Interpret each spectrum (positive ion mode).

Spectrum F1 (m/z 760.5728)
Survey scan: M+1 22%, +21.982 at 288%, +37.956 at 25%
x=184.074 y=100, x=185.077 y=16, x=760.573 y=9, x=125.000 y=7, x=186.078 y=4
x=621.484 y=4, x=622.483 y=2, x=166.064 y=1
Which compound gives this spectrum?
A weak lead: PC 34:2, C42H80NO8P, [M+H]+. What was isolated is the M+2 isotope of that ion. Retention 833 s. CE 15.

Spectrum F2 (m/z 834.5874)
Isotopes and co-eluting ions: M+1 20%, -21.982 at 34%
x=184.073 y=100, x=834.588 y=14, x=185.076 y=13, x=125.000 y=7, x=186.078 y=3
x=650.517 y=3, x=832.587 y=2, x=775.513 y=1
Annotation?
[M+H]+ of PC 40:7, C48H82NO8P. What was isolated is the M+2 isotope of that ion. Retention 837 s. CE 15.

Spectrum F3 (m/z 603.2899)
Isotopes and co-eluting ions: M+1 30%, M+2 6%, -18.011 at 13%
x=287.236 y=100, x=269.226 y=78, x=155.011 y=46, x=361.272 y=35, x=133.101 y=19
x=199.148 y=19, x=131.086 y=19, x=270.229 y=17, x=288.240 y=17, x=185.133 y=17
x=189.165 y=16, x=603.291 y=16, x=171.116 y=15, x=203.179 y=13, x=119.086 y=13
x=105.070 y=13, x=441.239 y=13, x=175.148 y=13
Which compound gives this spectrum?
Tentative composition C29H48O11P+. Retention 839 s. CE 15.
Peak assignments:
- 603.291 = C29H48O11P+ precursor
- 269.226 = C20H29+
- 199.148 = C15H19+
- 189.165 = C14H21+
- 185.133 = C14H17+
- 175.148 = C13H19+
- 155.011 = C3H8O5P+
- 133.101 = C10H13+
- 131.086 = C10H11+
- 119.086 = C9H11+
- 105.070 = C8H9+

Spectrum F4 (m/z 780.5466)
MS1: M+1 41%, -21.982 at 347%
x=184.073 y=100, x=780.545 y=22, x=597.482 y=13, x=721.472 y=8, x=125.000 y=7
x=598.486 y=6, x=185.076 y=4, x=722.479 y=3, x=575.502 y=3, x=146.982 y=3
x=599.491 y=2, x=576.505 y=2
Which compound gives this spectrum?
Tentative composition C42H80NNaO8P+. Class: Glycerophospholipids. Retention 842 s. CE 15.

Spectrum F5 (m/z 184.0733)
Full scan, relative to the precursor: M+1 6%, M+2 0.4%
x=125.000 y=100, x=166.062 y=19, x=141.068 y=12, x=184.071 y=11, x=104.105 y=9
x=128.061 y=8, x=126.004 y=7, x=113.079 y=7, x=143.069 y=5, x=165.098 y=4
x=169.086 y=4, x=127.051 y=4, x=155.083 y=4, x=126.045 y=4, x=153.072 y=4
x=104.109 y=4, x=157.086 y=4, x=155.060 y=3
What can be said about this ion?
Ion formula C5H15NO4P+; adduct and structure open. A better scan would help confirm this. Retention 847 s. CE 15.
Peak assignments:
- 141.068 = C4H14O3P+ (HNCO lost)
- 125.000 = C2H6O4P+ (C3H9N lost)

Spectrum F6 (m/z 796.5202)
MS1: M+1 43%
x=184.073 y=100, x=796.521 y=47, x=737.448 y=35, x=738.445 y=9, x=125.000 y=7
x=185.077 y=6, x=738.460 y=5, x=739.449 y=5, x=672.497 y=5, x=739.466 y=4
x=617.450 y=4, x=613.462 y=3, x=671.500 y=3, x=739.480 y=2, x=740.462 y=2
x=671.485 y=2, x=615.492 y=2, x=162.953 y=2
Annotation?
Probably PC 34:2, C42H80NO8P, as [M+K]+. This ion alone may not settle the call. Retention 848 s. CE 15.
Peak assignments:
- 796.521 = C42H80KNO8P+ precursor
- 739.466 = C39H73KO8P+ (C3H7N lost)
- 738.445 = C38H70KNO8P+ (C4H10 lost)

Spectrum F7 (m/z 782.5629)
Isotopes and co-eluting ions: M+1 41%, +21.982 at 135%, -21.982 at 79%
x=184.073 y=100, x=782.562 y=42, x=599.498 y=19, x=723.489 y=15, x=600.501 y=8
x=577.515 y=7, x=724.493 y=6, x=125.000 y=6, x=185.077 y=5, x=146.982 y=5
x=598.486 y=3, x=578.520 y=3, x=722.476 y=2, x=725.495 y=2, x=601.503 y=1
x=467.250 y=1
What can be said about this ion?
Tentative composition C42H82NNaO8P+. Class: Glycerophospholipids. Retention 859 s. CE 15.
Peak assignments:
- 782.562 = C42H82NNaO8P+ precursor
- 577.515 = C35H70NaO4+
- 146.982 = C2H5NaO4P+

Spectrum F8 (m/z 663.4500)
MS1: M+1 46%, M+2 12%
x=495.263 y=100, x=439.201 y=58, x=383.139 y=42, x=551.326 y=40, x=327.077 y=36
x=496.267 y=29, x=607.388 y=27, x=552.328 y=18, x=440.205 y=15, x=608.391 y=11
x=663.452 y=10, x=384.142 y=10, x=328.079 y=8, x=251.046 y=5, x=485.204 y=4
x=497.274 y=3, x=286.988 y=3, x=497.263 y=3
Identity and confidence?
Ion formula C42H64O4P+; adduct and structure open. A better scan would help confirm this. Retention 884 s. CE 15.

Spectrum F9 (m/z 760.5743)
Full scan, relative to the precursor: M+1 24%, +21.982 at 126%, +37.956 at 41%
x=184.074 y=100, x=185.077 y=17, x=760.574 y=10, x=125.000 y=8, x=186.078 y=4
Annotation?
Probably PC 34:2, C42H80NO8P, as [M+H]+. What was isolated is the M+2 isotope of that ion. Retention 940 s. CE 15.

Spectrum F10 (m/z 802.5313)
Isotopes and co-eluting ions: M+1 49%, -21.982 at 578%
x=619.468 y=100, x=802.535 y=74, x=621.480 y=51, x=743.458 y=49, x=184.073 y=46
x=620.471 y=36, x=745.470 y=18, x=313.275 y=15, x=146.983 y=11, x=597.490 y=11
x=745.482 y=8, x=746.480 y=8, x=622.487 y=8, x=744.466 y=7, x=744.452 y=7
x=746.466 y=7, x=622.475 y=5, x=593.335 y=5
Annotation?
Ion formula C44H78NNaO8P+; adduct and structure open. Class: Glycerophospholipids. Retention 949 s. CE 15.
Peak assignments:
- 802.535 = C44H78NNaO8P+ precursor
- 745.482 = C41H71NaO8P+ (C3H7N lost)
- 745.470 = C40H69NNaO8P+•
- 597.490 = C39H65O4+
- 313.275 = C19H37O3+
- 146.983 = C2H5NaO4P+

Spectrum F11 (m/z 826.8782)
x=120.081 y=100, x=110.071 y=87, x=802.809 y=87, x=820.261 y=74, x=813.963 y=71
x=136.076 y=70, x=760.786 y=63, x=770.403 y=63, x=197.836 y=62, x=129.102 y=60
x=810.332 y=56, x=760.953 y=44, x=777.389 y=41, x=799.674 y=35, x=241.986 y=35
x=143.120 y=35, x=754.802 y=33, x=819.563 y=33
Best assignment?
By mass alone: 129.102 C6H13N2O+, 120.081 C8H10N+, 110.071 C5H8N3+. The spectrum may be mixed. Retention 964 s. CE 15.

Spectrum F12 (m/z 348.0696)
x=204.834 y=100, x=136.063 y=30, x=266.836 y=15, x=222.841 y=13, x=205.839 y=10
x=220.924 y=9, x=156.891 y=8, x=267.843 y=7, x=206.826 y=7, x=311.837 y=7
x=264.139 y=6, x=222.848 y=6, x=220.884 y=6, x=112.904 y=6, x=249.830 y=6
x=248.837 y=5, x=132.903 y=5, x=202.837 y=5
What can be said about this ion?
Tentative composition C10H15N5O7P+. A better scan would help confirm this. Much of the strong signal is not assigned to this ion. The spectrum may be mixed. Retention 982 s. CE 15.

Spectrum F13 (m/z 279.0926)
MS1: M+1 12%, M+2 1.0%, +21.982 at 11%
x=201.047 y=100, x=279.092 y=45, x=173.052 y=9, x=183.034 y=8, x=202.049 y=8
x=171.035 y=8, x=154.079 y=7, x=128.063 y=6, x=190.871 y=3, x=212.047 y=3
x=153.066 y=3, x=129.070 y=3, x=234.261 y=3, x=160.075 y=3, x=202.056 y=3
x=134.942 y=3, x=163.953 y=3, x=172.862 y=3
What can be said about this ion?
[M+H]+ of C18H15OP, probably Triphenylphosphine oxide, O=P(c1ccccc1)(c1ccccc1)c1ccccc1. Class: Benzene and substituted derivatives. A better scan would help confirm this. Retention 989 s. CE 15.
Possible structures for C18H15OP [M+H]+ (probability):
- 78% Triphenylphosphine oxide, O=P(c1ccccc1)(c1ccccc1)c1ccccc1
- 22% none of these
Peak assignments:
- 279.092 = C18H16OP+ precursor
- 201.047 = C12H10OP+ (*P(=O)(c1ccccc1)c1ccccc1)

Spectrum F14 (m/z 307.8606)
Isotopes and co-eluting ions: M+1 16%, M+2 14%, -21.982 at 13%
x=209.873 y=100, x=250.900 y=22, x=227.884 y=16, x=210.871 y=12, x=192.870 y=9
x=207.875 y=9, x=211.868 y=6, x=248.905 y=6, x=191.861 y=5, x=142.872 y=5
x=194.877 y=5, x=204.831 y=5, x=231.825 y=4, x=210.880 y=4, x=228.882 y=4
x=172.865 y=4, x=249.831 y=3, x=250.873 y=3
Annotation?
Reads as inorganic or metal-containing ion. Retention 1001 s. CE 15.

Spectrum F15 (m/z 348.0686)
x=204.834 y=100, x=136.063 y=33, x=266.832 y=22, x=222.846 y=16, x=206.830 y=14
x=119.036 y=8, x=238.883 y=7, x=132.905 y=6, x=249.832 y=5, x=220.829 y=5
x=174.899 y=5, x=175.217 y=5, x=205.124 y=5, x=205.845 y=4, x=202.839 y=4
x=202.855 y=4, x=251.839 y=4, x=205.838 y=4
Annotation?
Tentative composition C10H15N5O7P+. Much of the strong signal is not assigned to this ion. The spectrum may be mixed. Retention 1002 s. CE 15.

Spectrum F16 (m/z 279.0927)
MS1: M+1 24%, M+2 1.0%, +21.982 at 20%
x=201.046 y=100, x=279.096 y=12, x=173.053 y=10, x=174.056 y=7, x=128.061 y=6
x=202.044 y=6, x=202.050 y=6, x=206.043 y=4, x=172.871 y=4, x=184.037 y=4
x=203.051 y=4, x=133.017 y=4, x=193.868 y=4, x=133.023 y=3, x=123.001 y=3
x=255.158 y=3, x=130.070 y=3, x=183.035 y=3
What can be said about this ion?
Tentatively Triphenylphosphine oxide, O=P(c1ccccc1)(c1ccccc1)c1ccccc1 (C18H15OP, [M+H]+). Retention 1006 s. CE 15.

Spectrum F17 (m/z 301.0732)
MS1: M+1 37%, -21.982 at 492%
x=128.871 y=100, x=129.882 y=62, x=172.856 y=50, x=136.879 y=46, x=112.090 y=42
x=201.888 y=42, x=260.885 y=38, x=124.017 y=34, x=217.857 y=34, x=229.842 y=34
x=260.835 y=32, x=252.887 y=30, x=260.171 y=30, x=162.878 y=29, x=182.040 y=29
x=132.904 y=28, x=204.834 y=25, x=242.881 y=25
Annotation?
Ion formula C18H15NaOP+; adduct and structure open. This ion alone may not settle the call. Much of the strong signal is not assigned to this ion. Retention 1007 s. CE 15.

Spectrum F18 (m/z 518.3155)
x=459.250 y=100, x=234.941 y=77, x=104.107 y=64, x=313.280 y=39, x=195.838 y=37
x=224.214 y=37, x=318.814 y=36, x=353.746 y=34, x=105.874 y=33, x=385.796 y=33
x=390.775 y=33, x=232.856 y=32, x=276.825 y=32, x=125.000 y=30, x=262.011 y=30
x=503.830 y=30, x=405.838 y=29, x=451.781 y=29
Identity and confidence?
Tentative composition C22H48NO12+. The call may need more than this one scan. Much of the strong signal is not assigned to this ion. The spectrum may be mixed. Retention 1009 s. CE 15.

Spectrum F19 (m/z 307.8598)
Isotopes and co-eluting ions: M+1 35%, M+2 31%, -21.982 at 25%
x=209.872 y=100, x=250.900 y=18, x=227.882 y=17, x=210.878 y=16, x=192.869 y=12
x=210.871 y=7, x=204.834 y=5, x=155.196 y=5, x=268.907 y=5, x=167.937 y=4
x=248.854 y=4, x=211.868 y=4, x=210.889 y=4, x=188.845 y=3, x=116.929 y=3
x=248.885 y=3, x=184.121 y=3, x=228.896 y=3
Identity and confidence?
Reads as inorganic or metal-containing ion. Retention 1017 s. CE 15.

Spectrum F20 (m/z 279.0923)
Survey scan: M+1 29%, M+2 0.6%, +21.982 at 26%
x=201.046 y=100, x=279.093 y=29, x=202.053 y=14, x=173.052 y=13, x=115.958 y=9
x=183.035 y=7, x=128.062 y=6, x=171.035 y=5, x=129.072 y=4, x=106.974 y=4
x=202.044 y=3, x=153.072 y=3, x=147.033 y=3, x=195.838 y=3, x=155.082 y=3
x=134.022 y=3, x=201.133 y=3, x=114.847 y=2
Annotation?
Ion C18H16OP+, likely [M+H]+ of C18H15OP; structure open. Class: Benzene and substituted derivatives. A better scan would help confirm this. Retention 1021 s. CE 15.
Possible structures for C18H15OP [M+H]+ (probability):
- 10% Triphenylphosphine oxide, O=P(c1ccccc1)(c1ccccc1)c1ccccc1
- 90% none of these
Peak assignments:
- 279.093 = C18H16OP+ precursor
- 201.046 = C12H10OP+ (C6H6 lost)

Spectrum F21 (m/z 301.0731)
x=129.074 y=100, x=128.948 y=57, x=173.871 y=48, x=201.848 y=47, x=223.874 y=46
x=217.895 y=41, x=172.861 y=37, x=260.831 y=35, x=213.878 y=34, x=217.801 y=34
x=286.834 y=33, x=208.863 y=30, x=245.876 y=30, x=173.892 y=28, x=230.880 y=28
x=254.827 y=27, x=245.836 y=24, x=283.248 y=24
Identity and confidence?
Tentative composition C18H15NaOP+. This ion alone may not settle the call. Much of the strong signal is not assigned to this ion. The spectrum may be mixed. Retention 1024 s. CE 15.

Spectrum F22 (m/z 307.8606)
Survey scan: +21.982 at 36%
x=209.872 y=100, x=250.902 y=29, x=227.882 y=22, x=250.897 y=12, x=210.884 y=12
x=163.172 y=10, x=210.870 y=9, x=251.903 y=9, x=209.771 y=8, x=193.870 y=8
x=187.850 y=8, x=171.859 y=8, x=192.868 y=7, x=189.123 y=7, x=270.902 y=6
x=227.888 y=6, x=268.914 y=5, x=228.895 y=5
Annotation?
Reads as inorganic or metal-containing ion. A better scan would help confirm this. Retention 1034 s. CE 15.

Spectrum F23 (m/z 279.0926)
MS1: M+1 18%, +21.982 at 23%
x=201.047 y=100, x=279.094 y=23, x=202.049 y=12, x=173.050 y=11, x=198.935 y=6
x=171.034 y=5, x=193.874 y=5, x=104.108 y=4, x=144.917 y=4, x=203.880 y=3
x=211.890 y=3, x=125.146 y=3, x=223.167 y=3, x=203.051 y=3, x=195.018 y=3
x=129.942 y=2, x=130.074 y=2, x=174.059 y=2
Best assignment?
Tentatively Triphenylphosphine oxide, O=P(c1ccccc1)(c1ccccc1)c1ccccc1 (C18H15OP, [M+H]+). Class: Benzene and substituted derivatives. A better scan would help confirm this. Retention 1037 s. CE 15.
Possible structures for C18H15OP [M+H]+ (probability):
- 54% Triphenylphosphine oxide, O=P(c1ccccc1)(c1ccccc1)c1ccccc1
- 46% none of these
Peak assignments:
- 279.094 = C18H16OP+ precursor
- 201.047 = C12H10OP+ (C6H6 lost)

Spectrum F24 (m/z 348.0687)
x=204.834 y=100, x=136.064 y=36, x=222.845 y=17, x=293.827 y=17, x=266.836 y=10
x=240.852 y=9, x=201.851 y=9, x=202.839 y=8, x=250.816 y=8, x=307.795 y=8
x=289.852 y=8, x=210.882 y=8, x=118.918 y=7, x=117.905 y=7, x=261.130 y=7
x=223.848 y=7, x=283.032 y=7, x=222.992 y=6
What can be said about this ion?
Tentative composition C10H15N5O7P+. Much of the strong signal is not assigned to this ion. The spectrum may be mixed. Retention 1044 s. CE 15.

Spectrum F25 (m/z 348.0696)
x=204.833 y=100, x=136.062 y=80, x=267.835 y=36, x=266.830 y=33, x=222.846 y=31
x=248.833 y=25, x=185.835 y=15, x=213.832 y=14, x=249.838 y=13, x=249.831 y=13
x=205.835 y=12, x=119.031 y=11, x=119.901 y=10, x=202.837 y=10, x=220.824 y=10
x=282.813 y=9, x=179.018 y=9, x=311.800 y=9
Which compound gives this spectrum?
By mass alone: 136.062 C5H6N5+. The spectrum may be mixed. Retention 1051 s. CE 15.

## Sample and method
Mass spectrometer: Waters SYNAPT G2-S
